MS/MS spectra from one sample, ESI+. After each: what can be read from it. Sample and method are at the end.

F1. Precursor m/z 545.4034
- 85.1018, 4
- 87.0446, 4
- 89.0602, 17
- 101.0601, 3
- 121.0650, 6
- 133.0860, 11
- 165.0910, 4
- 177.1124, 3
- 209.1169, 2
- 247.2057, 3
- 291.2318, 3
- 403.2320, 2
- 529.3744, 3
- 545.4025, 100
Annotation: C28H58NaO8+; most likely C28H58O8 as [M+Na]+. No structure assigned. Likely class: Organooxygen compounds. Another ion of the same compound would help confirm this. Confidence 0.82. RT 344 s.
Peaks:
  85.1018: C6H13+
  87.0446: C4H7O2+
  101.0601: C5H9O2+
  121.0650: C8H9O+
  165.0910: C10H13O2+
  209.1169: C12H17O3+
  247.2057: C17H27O+
  291.2318: C19H31O2+
  403.2320: C18H36NaO8+
  545.4025: precursor

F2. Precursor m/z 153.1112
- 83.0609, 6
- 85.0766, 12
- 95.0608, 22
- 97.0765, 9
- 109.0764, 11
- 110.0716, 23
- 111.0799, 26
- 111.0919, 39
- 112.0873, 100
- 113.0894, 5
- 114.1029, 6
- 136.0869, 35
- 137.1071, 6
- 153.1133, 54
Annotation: Fragments with one fitting formula: 114.1029 C5H12N3+, 85.0766 C4H9N2+. No confident formula. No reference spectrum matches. RT 409 s.

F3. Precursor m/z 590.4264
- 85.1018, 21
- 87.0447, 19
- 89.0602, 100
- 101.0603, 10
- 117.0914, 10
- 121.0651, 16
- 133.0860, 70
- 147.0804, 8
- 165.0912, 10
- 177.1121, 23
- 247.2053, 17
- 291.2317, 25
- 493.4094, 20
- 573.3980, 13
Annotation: [M+NH4]+ of C31H56O9; a weak lead is CCCCCCCCCc1ccc(OCCOCCOCCOCCOCCOCCOCCOCCO)cc1 or something close to it. Likely class: Phenol ethers. Confidence 0.52. RT 380 s.
Peaks:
  85.1018: C6H13+
  87.0447: C4H7O2+
  101.0603: C5H9O2+
  117.0914: C6H13O2+
  121.0651: C8H9O+
  147.0804: C10H11O+
  165.0912: C10H13O2+
  247.2053: C17H27O+
  291.2317: C19H31O2+
  493.4094: C27H57O7+ (C4H3NO2 lost)
Possible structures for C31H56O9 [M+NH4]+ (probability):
  CCCCCCCCCc1ccc(OCCOCCOCCOCCOCCOCCOCCOCCO)cc1 30%
  CCCCCCC(C)(C)c1ccc(OCCOCCOCCOCCOCCOCCOCCOCCO)cc1 20%
  other 50%

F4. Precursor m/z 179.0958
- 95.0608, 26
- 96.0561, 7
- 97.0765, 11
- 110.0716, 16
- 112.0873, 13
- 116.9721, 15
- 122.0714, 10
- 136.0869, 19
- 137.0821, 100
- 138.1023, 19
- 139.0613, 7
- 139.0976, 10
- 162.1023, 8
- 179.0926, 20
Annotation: No confident formula. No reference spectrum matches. RT 418 s.

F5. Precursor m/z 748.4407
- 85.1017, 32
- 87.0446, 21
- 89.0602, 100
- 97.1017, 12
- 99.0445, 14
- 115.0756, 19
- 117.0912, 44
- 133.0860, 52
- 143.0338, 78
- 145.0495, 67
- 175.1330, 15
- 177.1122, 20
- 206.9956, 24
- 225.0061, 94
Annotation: Fragments with one fitting formula: 117.0912 C6H13O2+, 115.0756 C6H11O2+, 99.0445 C5H7O2+, 97.1017 C7H13+, 89.0602 C4H9O2+, 87.0446 C4H7O2+, 85.1017 C6H13+. Possible markers: 89.0602 (polyethylene glycol unit). No confident formula. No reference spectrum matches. RT 388 s.

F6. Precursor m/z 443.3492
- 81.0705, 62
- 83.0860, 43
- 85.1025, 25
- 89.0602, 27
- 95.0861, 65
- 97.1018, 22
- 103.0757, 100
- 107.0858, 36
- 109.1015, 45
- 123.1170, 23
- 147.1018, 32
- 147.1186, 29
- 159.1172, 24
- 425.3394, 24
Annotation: Mass differences fit H2O to 425.3394. Fragments with one fitting formula: 159.1172 C12H15+, 147.1018 C7H15O3+, 123.1170 C9H15+, 109.1015 C8H13+, 107.0858 C8H11+, 103.0757 C5H11O2+, 97.1018 C7H13+, 95.0861 C7H11+, 89.0602 C4H9O2+, 83.0860 C6H11+, 81.0705 C6H9+. Possible markers: 89.0602 (polyethylene glycol unit). Formula candidates: C24H47N2O5+ (79% of fragment height). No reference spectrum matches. RT 345 s.

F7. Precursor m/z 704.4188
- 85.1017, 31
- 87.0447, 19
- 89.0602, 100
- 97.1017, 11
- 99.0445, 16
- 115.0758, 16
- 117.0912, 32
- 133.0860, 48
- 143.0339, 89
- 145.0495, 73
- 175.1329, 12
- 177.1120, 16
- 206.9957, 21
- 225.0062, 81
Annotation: Fragments with one fitting formula: 117.0912 C6H13O2+, 115.0758 C6H11O2+, 99.0445 C5H7O2+, 97.1017 C7H13+, 89.0602 C4H9O2+, 87.0447 C4H7O2+, 85.1017 C6H13+. Possible markers: 89.0602 (polyethylene glycol unit). No confident formula. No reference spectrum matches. RT 388 s.

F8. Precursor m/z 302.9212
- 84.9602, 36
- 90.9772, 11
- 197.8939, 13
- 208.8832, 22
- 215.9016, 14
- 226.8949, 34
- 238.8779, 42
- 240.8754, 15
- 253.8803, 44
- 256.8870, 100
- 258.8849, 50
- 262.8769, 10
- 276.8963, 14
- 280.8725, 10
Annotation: Likely inorganic or metal-containing ion. Confidence 0.80. RT 472 s.

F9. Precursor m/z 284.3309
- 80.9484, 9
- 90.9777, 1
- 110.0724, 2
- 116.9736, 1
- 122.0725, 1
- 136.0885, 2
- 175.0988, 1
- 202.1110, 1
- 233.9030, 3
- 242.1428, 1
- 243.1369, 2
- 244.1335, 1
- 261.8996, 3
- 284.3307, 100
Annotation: No confident formula. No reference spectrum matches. RT 446 s.

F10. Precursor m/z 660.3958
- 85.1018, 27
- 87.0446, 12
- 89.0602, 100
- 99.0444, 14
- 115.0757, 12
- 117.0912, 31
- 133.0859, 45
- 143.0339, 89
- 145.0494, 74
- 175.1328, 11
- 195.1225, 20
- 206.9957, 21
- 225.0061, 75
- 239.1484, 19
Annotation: Ion formula probably C33H58NO12+. The call may need more than this one scan. Confidence 0.66. RT 386 s.
Peaks:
  85.1018: C6H13+
  87.0446: C4H7O2+
  89.0602: C4H9O2+
  99.0444: C5H7O2+
  115.0757: C6H11O2+
  117.0912: C6H13O2+
  143.0339: C6H7O4+
  145.0494: C6H9O4+
  175.1328: C9H19O3+
  195.1225: C8H19O5+
  239.1484: C10H23O6+

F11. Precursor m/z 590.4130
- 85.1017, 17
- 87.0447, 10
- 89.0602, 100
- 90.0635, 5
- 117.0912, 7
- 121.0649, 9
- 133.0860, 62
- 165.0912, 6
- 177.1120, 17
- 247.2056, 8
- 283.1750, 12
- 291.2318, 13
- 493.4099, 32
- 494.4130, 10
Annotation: Fragments with one fitting formula: 121.0649 C8H9O+, 117.0912 C6H13O2+, 89.0602 C4H9O2+, 87.0447 C4H7O2+, 85.1017 C6H13+. Possible markers: 89.0602 (polyethylene glycol unit). No confident formula. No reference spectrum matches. RT 376 s.

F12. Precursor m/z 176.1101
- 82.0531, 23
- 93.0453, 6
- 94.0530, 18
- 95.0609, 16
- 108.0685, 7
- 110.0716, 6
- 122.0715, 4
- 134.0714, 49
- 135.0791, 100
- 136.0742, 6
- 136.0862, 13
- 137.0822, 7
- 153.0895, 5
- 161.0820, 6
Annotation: No confident formula. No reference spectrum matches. RT 399 s.

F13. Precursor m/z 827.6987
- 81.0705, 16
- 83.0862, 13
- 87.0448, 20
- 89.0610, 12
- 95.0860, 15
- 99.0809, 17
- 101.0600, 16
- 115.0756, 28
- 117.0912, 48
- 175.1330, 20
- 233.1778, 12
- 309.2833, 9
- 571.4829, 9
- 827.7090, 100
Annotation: Fragments with one fitting formula: 117.0912 C6H13O2+, 115.0756 C6H11O2+, 101.0600 C5H9O2+, 99.0809 C6H11O+, 95.0860 C7H11+, 87.0448 C4H7O2+, 83.0862 C6H11+, 81.0705 C6H9+. No confident formula. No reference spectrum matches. RT 444 s.

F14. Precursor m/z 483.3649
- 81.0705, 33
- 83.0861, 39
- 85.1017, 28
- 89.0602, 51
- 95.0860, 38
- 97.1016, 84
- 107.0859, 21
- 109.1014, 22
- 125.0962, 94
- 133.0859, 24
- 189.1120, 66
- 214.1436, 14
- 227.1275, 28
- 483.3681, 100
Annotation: Fragments with one fitting formula: 125.0962 C8H13O+, 109.1014 C8H13+, 107.0859 C8H11+, 97.1016 C7H13+, 95.0860 C7H11+, 89.0602 C4H9O2+, 85.1017 C6H13+, 83.0861 C6H11+, 81.0705 C6H9+. Possible markers: 89.0602 (polyethylene glycol unit). Formula candidates: C26H52NaO6+ (90% of fragment height). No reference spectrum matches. RT 351 s.

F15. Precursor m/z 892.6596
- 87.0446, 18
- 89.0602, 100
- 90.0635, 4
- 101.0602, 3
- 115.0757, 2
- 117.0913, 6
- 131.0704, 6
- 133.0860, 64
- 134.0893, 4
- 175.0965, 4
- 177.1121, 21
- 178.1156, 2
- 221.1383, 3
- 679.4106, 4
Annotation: [M+NH4]+ of C44H90O16; a weak lead is CCCCCCCCCCCCCCOCCOCCOCCOCCOCCOCCOCCOCCOCCOCCOCCOCCOCCOCCOCCO or something close to it. Confidence 0.52. RT 340 s.
Peaks:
  87.0446: C4H7O2+
  89.0602: C4H9O2+
  117.0913: C6H13O2+
  131.0704: C6H11O3+
  679.4106: C30H63O16+
Possible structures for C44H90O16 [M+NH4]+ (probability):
  CCCCCCCCCCCCCCOCCOCCOCCOCCOCCOCCOCCOCCOCCOCCOCCOCCOCCOCCOCCO 33%
  other 67%

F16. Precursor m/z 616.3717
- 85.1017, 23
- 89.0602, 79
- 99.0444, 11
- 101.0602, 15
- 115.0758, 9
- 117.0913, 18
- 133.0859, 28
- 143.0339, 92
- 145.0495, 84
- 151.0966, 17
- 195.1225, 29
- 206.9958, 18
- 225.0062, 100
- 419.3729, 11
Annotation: C28H58NO11S+; most likely C28H54O11S as [M+NH4]+. No structure assigned. Likely class: Fatty Acyls. Confidence 0.80. RT 385 s.
Peaks:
  85.1017: C6H13+
  89.0602: C4H9O2+
  99.0444: C5H7O2+
  101.0602: C5H9O2+
  115.0758: C6H11O2+
  117.0913: C6H13O2+
  143.0339: C6H7O4+
  145.0495: C6H9O4+
  151.0966: C6H15O4+
  195.1225: C8H19O5+
  206.9958: C6H7O6S+
  225.0062: C6H9O7S+
  419.3729: C24H51O5+

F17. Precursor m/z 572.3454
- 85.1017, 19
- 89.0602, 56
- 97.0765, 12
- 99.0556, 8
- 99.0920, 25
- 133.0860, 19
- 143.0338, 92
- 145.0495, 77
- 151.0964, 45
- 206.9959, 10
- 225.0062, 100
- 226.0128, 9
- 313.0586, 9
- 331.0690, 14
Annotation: Fragments with one fitting formula: 99.0920 C5H11N2+, 99.0556 C4H7N2O+, 97.0765 C5H9N2+, 89.0602 C4H9O2+, 85.1017 C6H13+. Possible markers: 89.0602 (polyethylene glycol unit). No confident formula. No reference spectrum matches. RT 383 s.

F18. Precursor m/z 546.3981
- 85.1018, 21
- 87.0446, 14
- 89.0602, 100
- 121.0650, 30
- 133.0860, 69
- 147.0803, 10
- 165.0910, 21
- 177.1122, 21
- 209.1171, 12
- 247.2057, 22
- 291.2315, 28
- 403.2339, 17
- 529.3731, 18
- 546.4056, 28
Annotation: [M+NH4]+ of C29H52O8; a weak lead is CCCCCCCCCc1ccc(OCCOCCOCCOCCOCCOCCOCCO)cc1 or something close to it. Likely class: Benzene and substituted derivatives. Confidence 0.52. RT 365 s.
Peaks:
  85.1018: C6H13+
  87.0446: C4H7O2+
  121.0650: C8H9O+
  147.0803: C10H11O+
  165.0910: C10H13O2+
  209.1171: C12H17O3+
  247.2057: C17H27O+
  291.2315: C19H31O2+
  403.2339: C20H35O8+
  529.3731: C29H53O8+ (NH3 lost)
  546.4056: precursor
Possible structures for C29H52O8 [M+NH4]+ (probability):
  CCCCCCCCCc1ccc(OCCOCCOCCOCCOCCOCCOCCO)cc1 22%
  CCCCCCC(C)(C)c1ccc(OCCOCCOCCOCCOCCOCCOCCO)cc1 18%
  other 60%

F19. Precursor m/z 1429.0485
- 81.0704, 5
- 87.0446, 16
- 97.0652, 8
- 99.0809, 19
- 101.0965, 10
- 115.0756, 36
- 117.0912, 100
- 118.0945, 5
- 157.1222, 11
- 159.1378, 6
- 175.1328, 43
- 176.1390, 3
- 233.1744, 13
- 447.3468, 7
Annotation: [M+NH4]+ of C72H146O25; best candidate, uncertain: CC(O)COC(C)COC(C)COC(C)COC(C)COC(C)COC(C)COC(C)COC(C)COC(C)COC(C)COC(C)COC(C)COC(C)COC(C)COC(C)COC(C)COC(C)COC(C)COC(C)COC(C)COC(C)COC(C)COC(C)CO. Confidence 0.65. RT 375 s.
Peaks:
  81.0704: C6H9+
  87.0446: C4H7O2+
  97.0652: C6H9O+
  99.0809: C6H11O+
  101.0965: C6H13O+
  115.0756: C6H11O2+
  117.0912: C6H13O2+
  157.1222: C9H17O2+
  159.1378: C9H19O2+
  175.1328: C9H19O3+
  233.1744: C12H25O4+
  447.3468: C28H47O4+
Possible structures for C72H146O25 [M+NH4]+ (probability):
  CC(O)COC(C)COC(C)COC(C)COC(C)COC(C)COC(C)COC(C)COC(C)COC(C)COC(C)COC(C)COC(C)COC(C)COC(C)COC(C)COC(C)COC(C)COC(C)COC(C)COC(C)COC(C)COC(C)COC(C)CO 65%
  other 35%

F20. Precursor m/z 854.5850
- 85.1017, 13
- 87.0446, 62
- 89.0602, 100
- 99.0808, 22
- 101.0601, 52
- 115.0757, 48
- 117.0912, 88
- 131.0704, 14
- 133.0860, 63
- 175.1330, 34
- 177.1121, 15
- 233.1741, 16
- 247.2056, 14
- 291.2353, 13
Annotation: [M+NH4]+ of C43H80O15; a weak lead is CCCCCCCCCc1ccc(OCCOCCOCCOCCOCCOCCOCCOCCOCCOCCOCCOCCOCCOCCO)cc1 or something close to it. A better scan would help confirm this. Confidence 0.51. RT 367 s.
Peaks:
  85.1017: C6H13+
  87.0446: C4H7O2+
  89.0602: C4H9O2+
  99.0808: C6H11O+
  101.0601: C5H9O2+
  115.0757: C6H11O2+
  117.0912: C6H13O2+
  131.0704: C6H11O3+
  175.1330: C9H19O3+
  233.1741: C12H25O4+
  247.2056: C17H27O+
Possible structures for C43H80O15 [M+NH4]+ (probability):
  CCCCCCCCCc1ccc(OCCOCCOCCOCCOCCOCCOCCOCCOCCOCCOCCOCCOCCOCCO)cc1 27%
  CCC(C)CCC(CC)c1ccc(OCCOCCOCCOCCOCCOCCOCCOCCOCCOCCOCCOCCOCCOCCO)cc1 5%
  CCCCCCC(C)(C)c1ccc(OCCOCCOCCOCCOCCOCCOCCOCCOCCOCCOCCOCCOCCOCCO)cc1 3%
  other 65%

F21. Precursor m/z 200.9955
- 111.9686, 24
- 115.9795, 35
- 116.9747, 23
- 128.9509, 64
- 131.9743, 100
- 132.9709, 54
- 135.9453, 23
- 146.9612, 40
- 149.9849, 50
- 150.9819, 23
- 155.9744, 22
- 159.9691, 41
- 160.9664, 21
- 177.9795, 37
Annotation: Likely inorganic or metal-containing ion. Confidence 0.80. RT 472 s.

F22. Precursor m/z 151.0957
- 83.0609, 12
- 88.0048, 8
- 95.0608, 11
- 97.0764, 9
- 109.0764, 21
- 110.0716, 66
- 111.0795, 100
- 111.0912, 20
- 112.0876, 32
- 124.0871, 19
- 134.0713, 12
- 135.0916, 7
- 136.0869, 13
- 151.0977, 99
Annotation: Fragments with one fitting formula: 97.0764 C5H9N2+, 83.0609 C4H7N2+. No confident formula. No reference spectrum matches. RT 447 s.

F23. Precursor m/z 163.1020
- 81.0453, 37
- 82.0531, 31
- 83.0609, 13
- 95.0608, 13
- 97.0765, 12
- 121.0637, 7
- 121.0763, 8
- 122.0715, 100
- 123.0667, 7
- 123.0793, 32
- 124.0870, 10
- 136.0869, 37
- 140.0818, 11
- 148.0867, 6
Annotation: No confident formula. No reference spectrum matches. RT 399 s.

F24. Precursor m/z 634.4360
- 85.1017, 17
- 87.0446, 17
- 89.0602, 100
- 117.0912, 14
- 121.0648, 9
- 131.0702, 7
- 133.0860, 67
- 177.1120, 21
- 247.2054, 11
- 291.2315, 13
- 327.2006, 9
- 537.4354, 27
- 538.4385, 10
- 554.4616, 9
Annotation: Fragments with one fitting formula: 131.0702 C6H11O3+, 121.0648 C8H9O+, 117.0912 C6H13O2+, 89.0602 C4H9O2+, 87.0446 C4H7O2+, 85.1017 C6H13+. Possible markers: 89.0602 (polyethylene glycol unit). Formula candidates: C33H64NO8S+ (87% of fragment height). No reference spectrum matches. RT 377 s.

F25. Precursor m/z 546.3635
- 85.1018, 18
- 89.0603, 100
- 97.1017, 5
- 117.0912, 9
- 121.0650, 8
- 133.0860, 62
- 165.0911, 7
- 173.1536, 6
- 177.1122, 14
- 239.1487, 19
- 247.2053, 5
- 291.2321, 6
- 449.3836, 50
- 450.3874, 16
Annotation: Fragments with one fitting formula: 173.1536 C10H21O2+, 121.0650 C8H9O+, 117.0912 C6H13O2+, 97.1017 C7H13+, 89.0603 C4H9O2+, 85.1018 C6H13+. Possible markers: 89.0603 (polyethylene glycol unit). No confident formula. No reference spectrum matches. RT 376 s.

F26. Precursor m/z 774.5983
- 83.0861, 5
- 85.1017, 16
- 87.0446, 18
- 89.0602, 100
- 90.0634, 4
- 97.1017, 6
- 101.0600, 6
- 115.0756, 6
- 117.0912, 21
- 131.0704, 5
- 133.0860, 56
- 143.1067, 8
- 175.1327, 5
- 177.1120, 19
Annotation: Fragments with one fitting formula: 143.1067 C8H15O2+, 131.0704 C6H11O3+, 117.0912 C6H13O2+, 115.0756 C6H11O2+, 101.0600 C5H9O2+, 97.1017 C7H13+, 89.0602 C4H9O2+, 87.0446 C4H7O2+, 85.1017 C6H13+, 83.0861 C6H11+. Possible markers: 89.0602 (polyethylene glycol unit). No confident formula. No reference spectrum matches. RT 351 s.

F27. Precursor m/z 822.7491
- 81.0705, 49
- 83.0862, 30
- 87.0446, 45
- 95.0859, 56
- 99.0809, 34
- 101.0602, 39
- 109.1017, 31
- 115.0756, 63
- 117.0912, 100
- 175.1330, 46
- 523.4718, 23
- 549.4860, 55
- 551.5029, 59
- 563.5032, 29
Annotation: Fragments with one fitting formula: 117.0912 C6H13O2+, 115.0756 C6H11O2+, 109.1017 C8H13+, 101.0602 C5H9O2+, 99.0809 C6H11O+, 95.0859 C7H11+, 87.0446 C4H7O2+, 83.0862 C6H11+, 81.0705 C6H9+. No confident formula. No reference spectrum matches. RT 426 s.

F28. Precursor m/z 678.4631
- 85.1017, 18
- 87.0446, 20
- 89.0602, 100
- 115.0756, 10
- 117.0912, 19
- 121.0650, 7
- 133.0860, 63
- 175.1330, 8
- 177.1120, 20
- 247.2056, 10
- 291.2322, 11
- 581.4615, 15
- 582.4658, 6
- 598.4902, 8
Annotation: Fragments with one fitting formula: 121.0650 C8H9O+, 117.0912 C6H13O2+, 115.0756 C6H11O2+, 89.0602 C4H9O2+, 87.0446 C4H7O2+, 85.1017 C6H13+. Possible markers: 89.0602 (polyethylene glycol unit). No confident formula. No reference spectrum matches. RT 378 s.

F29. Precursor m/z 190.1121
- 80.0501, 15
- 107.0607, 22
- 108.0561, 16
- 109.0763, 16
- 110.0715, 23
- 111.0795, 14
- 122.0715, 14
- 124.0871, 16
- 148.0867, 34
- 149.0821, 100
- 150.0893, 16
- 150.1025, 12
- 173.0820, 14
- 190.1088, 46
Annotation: No confident formula. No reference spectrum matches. RT 463 s.

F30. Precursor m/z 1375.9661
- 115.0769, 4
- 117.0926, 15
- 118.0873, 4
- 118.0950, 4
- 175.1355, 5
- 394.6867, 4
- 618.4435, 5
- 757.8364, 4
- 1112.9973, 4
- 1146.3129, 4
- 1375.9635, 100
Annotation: Composition C69H140NaO24+; not identified further. Another ion of the same compound would help confirm this. RT 369 s.

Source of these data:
Organism: Homo sapiens
MS platform: Q Exactive
Study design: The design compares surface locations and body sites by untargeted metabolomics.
Preparation in this study: Swab extracts analysed by LC-MS/MS on a Q Exactive.
Area: left
Material: skin swab
Data set: MS Human habitat Group 3
